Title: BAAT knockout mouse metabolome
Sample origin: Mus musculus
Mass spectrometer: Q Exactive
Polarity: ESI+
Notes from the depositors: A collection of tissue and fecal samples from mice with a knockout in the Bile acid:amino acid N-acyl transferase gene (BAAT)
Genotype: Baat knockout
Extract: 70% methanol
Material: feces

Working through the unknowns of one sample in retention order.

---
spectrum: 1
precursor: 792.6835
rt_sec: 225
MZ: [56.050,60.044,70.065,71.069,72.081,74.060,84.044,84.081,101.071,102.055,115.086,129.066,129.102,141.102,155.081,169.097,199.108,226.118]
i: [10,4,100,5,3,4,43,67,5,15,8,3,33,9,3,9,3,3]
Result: Fragments with one fitting formula: 169.097 C8H13N2O2+, 141.102 C7H13N2O+, 129.102 C6H13N2O+, 115.086 C5H11N2O+, 102.055 C4H8NO2+, 101.071 C4H9N2O+, 84.081 C5H10N+, 84.044 C4H6NO+, 70.065 C4H8N+, 56.050 C3H6N+.

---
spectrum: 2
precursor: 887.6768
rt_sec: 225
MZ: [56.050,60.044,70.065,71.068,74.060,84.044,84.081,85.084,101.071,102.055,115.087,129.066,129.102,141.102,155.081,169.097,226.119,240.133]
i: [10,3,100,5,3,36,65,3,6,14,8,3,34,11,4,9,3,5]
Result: Fragments with one fitting formula: 169.097 C8H13N2O2+, 141.102 C7H13N2O+, 129.102 C6H13N2O+, 115.087 C5H11N2O+, 102.055 C4H8NO2+, 101.071 C4H9N2O+, 84.081 C5H10N+, 84.044 C4H6NO+, 70.065 C4H8N+, 56.050 C3H6N+.

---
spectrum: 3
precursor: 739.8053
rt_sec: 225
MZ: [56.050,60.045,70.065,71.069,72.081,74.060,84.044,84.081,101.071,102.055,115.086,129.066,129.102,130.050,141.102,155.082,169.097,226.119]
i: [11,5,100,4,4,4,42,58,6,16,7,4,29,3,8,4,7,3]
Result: Fragments with one fitting formula: 169.097 C8H13N2O2+, 141.102 C7H13N2O+, 129.102 C6H13N2O+, 115.086 C5H11N2O+, 102.055 C4H8NO2+, 101.071 C4H9N2O+, 84.081 C5H10N+, 84.044 C4H6NO+, 70.065 C4H8N+, 60.045 C2H6NO+, 56.050 C3H6N+.

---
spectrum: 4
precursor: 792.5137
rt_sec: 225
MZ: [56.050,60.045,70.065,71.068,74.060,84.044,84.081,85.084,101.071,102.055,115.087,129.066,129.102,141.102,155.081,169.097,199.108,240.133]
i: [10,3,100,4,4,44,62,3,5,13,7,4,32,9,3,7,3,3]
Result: Fragments with one fitting formula: 169.097 C8H13N2O2+, 141.102 C7H13N2O+, 129.102 C6H13N2O+, 115.087 C5H11N2O+, 102.055 C4H8NO2+, 84.081 C5H10N+, 84.044 C4H6NO+, 70.065 C4H8N+, 56.050 C3H6N+.

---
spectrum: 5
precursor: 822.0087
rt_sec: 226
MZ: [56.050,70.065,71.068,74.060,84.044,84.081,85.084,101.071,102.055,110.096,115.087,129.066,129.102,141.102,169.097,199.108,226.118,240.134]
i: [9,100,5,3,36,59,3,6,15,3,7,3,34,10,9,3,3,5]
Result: Fragments with one fitting formula: 169.097 C8H13N2O2+, 141.102 C7H13N2O+, 129.102 C6H13N2O+, 115.087 C5H11N2O+, 102.055 C4H8NO2+, 101.071 C4H9N2O+, 84.081 C5H10N+, 84.044 C4H6NO+, 70.065 C4H8N+, 56.050 C3H6N+.

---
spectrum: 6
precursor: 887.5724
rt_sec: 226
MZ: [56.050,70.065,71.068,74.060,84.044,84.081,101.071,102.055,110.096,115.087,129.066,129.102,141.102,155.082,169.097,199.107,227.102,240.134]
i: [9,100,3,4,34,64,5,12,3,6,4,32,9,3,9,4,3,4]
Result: Fragments with one fitting formula: 169.097 C8H13N2O2+, 141.102 C7H13N2O+, 129.102 C6H13N2O+, 115.087 C5H11N2O+, 102.055 C4H8NO2+, 84.081 C5H10N+, 84.044 C4H6NO+, 70.065 C4H8N+, 56.050 C3H6N+.

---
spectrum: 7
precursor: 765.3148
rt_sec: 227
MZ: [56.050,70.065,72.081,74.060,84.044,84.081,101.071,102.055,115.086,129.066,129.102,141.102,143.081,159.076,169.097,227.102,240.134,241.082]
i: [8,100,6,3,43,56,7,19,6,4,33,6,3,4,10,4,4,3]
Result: Fragments with one fitting formula: 169.097 C8H13N2O2+, 141.102 C7H13N2O+, 129.102 C6H13N2O+, 115.086 C5H11N2O+, 102.055 C4H8NO2+, 101.071 C4H9N2O+, 84.081 C5H10N+, 84.044 C4H6NO+, 72.081 C4H10N+, 70.065 C4H8N+, 56.050 C3H6N+.

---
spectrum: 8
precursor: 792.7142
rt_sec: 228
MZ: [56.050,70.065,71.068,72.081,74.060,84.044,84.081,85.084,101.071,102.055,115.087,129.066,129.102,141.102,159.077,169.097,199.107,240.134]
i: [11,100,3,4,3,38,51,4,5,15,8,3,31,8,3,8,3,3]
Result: Fragments with one fitting formula: 169.097 C8H13N2O2+, 141.102 C7H13N2O+, 129.102 C6H13N2O+, 115.087 C5H11N2O+, 102.055 C4H8NO2+, 84.081 C5H10N+, 84.044 C4H6NO+, 70.065 C4H8N+, 56.050 C3H6N+.

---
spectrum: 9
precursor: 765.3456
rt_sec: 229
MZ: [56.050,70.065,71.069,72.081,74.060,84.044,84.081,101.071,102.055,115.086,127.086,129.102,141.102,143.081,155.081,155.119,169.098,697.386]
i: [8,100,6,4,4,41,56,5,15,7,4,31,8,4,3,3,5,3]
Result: Fragments with one fitting formula: 141.102 C7H13N2O+, 129.102 C6H13N2O+, 115.086 C5H11N2O+, 102.055 C4H8NO2+, 84.081 C5H10N+, 84.044 C4H6NO+, 70.065 C4H8N+, 56.050 C3H6N+.

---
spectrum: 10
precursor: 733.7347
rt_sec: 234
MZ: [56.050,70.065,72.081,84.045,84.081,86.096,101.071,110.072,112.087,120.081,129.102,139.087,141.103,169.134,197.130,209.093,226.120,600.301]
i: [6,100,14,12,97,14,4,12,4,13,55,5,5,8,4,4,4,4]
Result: Fragments with one fitting formula: 169.134 C9H17N2O+, 141.103 C7H13N2O+, 139.087 C7H11N2O+, 129.102 C6H13N2O+, 120.081 C8H10N+, 110.072 C5H8N3+, 86.096 C5H12N+, 84.081 C5H10N+, 84.045 C4H6NO+, 72.081 C4H10N+, 70.065 C4H8N+, 56.050 C3H6N+.

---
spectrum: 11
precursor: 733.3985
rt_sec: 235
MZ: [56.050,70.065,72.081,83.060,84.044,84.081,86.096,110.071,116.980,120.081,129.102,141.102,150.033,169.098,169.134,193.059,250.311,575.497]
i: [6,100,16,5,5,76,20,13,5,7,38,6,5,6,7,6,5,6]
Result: Fragments with one fitting formula: 169.134 C9H17N2O+, 169.098 C8H13N2O2+, 141.102 C7H13N2O+, 129.102 C6H13N2O+, 120.081 C8H10N+, 110.071 C5H8N3+, 86.096 C5H12N+, 84.081 C5H10N+, 84.044 C4H6NO+, 72.081 C4H10N+, 70.065 C4H8N+, 56.050 C3H6N+.

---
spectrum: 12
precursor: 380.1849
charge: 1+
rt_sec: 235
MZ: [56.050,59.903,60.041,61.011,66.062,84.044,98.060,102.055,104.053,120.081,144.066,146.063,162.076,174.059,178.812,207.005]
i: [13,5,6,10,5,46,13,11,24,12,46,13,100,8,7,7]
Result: Formula candidates: C23H26NO4+ (score 0.83, explains 58%). If C23H26NO4+: fragments: 162.076 C6H12NO4+, 144.066 C6H10NO3+, 120.081 C8H10N+, 102.055 C4H8NO2+, 98.060 C5H8NO+, 84.044 C4H6NO+, 56.050 C3H6N+.

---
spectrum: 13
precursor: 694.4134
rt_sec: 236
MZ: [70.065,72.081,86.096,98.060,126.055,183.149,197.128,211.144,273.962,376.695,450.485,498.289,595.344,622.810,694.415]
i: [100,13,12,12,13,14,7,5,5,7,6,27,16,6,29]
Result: Tentative composition C33H56N7O9+.
Peaks:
694.415 C33H56N7O9+ (precursor)
595.344 C28H47N6O8+ (loss of C5H9NO)
498.289 C18H40N7O9+
211.144 C11H19N2O2+
197.128 C10H17N2O2+
183.149 C10H19N2O+
126.055 C6H8NO2+
98.060 C5H8NO+
86.096 C5H12N+
72.081 C4H10N+
70.065 C4H8N+

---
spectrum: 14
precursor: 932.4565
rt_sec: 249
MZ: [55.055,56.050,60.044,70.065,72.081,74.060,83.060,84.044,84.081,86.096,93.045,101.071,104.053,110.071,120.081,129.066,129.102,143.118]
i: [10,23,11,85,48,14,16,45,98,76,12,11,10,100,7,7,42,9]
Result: Fragments with one fitting formula: 143.118 C7H15N2O+, 129.102 C6H13N2O+, 129.066 C5H9N2O2+, 120.081 C8H10N+, 110.071 C5H8N3+, 101.071 C4H9N2O+, 93.045 C5H5N2+, 86.096 C5H12N+, 84.081 C5H10N+, 84.044 C4H6NO+, 83.060 C4H7N2+, 74.060 C3H8NO+, 72.081 C4H10N+, 70.065 C4H8N+, 60.044 C2H6NO+, 56.050 C3H6N+, 55.055 C4H7+.

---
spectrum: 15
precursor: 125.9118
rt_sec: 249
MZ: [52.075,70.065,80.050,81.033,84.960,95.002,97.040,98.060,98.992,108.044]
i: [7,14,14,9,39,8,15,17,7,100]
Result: No confident match or formula.

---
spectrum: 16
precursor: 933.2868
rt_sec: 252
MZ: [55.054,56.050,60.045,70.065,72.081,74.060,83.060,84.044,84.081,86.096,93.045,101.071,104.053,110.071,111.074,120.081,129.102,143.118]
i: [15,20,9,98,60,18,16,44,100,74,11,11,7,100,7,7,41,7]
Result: Fragments with one fitting formula: 143.118 C7H15N2O+, 129.102 C6H13N2O+, 120.081 C8H10N+, 110.071 C5H8N3+, 101.071 C4H9N2O+, 93.045 C5H5N2+, 86.096 C5H12N+, 84.081 C5H10N+, 84.044 C4H6NO+, 83.060 C4H7N2+, 74.060 C3H8NO+, 72.081 C4H10N+, 70.065 C4H8N+, 60.045 C2H6NO+, 56.050 C3H6N+, 55.054 C4H7+.

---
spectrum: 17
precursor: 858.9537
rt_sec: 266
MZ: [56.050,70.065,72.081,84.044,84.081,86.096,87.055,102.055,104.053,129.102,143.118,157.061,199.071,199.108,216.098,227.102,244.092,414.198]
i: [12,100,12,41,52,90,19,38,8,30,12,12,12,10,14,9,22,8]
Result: Fragments with one fitting formula: 157.061 C6H9N2O3+, 143.118 C7H15N2O+, 129.102 C6H13N2O+, 102.055 C4H8NO2+, 87.055 C3H7N2O+, 86.096 C5H12N+, 84.081 C5H10N+, 84.044 C4H6NO+, 72.081 C4H10N+, 70.065 C4H8N+, 56.050 C3H6N+.

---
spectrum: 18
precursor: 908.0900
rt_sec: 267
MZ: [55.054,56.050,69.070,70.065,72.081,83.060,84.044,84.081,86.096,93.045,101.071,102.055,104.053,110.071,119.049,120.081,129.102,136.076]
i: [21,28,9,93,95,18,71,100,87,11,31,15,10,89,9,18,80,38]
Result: Fragments with one fitting formula: 136.076 C8H10NO+, 129.102 C6H13N2O+, 120.081 C8H10N+, 110.071 C5H8N3+, 102.055 C4H8NO2+, 101.071 C4H9N2O+, 93.045 C5H5N2+, 86.096 C5H12N+, 84.081 C5H10N+, 84.044 C4H6NO+, 83.060 C4H7N2+, 72.081 C4H10N+, 70.065 C4H8N+, 69.070 C5H9+, 56.050 C3H6N+, 55.054 C4H7+.

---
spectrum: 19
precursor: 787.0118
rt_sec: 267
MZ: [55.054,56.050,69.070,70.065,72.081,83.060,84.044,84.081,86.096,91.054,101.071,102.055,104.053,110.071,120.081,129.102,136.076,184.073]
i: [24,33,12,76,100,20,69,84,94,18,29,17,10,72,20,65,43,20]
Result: Fragments with one fitting formula: 136.076 C8H10NO+, 129.102 C6H13N2O+, 120.081 C8H10N+, 110.071 C5H8N3+, 102.055 C4H8NO2+, 101.071 C4H9N2O+, 91.054 C7H7+, 86.096 C5H12N+, 84.081 C5H10N+, 84.044 C4H6NO+, 83.060 C4H7N2+, 72.081 C4H10N+, 70.065 C4H8N+, 69.070 C5H9+, 56.050 C3H6N+, 55.054 C4H7+.

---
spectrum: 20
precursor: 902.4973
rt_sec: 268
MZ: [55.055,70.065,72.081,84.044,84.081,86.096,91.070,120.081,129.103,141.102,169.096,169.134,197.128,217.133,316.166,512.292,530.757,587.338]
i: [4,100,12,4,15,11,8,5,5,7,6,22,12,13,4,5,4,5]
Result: Fragments with one fitting formula: 169.134 C9H17N2O+, 141.102 C7H13N2O+, 120.081 C8H10N+, 86.096 C5H12N+, 84.081 C5H10N+, 72.081 C4H10N+, 70.065 C4H8N+.

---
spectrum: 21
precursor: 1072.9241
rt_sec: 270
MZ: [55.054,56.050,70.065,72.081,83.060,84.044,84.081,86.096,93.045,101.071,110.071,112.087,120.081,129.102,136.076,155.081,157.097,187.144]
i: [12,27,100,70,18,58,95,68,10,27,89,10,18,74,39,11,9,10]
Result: Fragments with one fitting formula: 157.097 C7H13N2O2+, 155.081 C7H11N2O2+, 136.076 C8H10NO+, 129.102 C6H13N2O+, 120.081 C8H10N+, 112.087 C5H10N3+, 110.071 C5H8N3+, 101.071 C4H9N2O+, 93.045 C5H5N2+, 86.096 C5H12N+, 84.081 C5H10N+, 84.044 C4H6NO+, 83.060 C4H7N2+, 72.081 C4H10N+, 70.065 C4H8N+, 56.050 C3H6N+, 55.054 C4H7+.

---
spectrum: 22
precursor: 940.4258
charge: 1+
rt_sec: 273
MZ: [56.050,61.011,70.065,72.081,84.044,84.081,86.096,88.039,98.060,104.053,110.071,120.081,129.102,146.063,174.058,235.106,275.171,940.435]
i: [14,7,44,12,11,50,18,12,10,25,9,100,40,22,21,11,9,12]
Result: Fragments with one fitting formula: 129.102 C6H13N2O+, 120.081 C8H10N+, 110.071 C5H8N3+, 98.060 C5H8NO+, 88.039 C3H6NO2+, 86.096 C5H12N+, 84.081 C5H10N+, 84.044 C4H6NO+, 72.081 C4H10N+, 70.065 C4H8N+, 56.050 C3H6N+.

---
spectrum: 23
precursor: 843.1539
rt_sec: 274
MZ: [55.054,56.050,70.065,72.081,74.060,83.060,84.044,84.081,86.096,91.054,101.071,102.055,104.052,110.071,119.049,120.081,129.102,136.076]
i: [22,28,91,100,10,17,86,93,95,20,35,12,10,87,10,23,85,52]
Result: Fragments with one fitting formula: 136.076 C8H10NO+, 129.102 C6H13N2O+, 120.081 C8H10N+, 110.071 C5H8N3+, 102.055 C4H8NO2+, 101.071 C4H9N2O+, 91.054 C7H7+, 86.096 C5H12N+, 84.081 C5H10N+, 84.044 C4H6NO+, 83.060 C4H7N2+, 74.060 C3H8NO+, 72.081 C4H10N+, 70.065 C4H8N+, 56.050 C3H6N+, 55.054 C4H7+.

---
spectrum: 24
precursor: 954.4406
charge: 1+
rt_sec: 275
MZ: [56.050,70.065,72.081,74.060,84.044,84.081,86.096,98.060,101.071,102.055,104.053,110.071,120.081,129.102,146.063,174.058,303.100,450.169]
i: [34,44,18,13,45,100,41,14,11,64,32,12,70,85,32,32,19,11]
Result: Fragments with one fitting formula: 129.102 C6H13N2O+, 120.081 C8H10N+, 110.071 C5H8N3+, 102.055 C4H8NO2+, 101.071 C4H9N2O+, 98.060 C5H8NO+, 86.096 C5H12N+, 84.081 C5H10N+, 84.044 C4H6NO+, 74.060 C3H8NO+, 72.081 C4H10N+, 70.065 C4H8N+, 56.050 C3H6N+.

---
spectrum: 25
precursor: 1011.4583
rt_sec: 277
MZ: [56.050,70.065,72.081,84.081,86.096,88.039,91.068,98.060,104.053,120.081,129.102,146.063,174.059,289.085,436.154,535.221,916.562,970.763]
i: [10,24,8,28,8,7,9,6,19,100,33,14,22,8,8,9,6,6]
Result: Fragments with one fitting formula: 129.102 C6H13N2O+, 120.081 C8H10N+, 98.060 C5H8NO+, 88.039 C3H6NO2+, 86.096 C5H12N+, 84.081 C5H10N+, 72.081 C4H10N+, 70.065 C4H8N+, 56.050 C3H6N+.
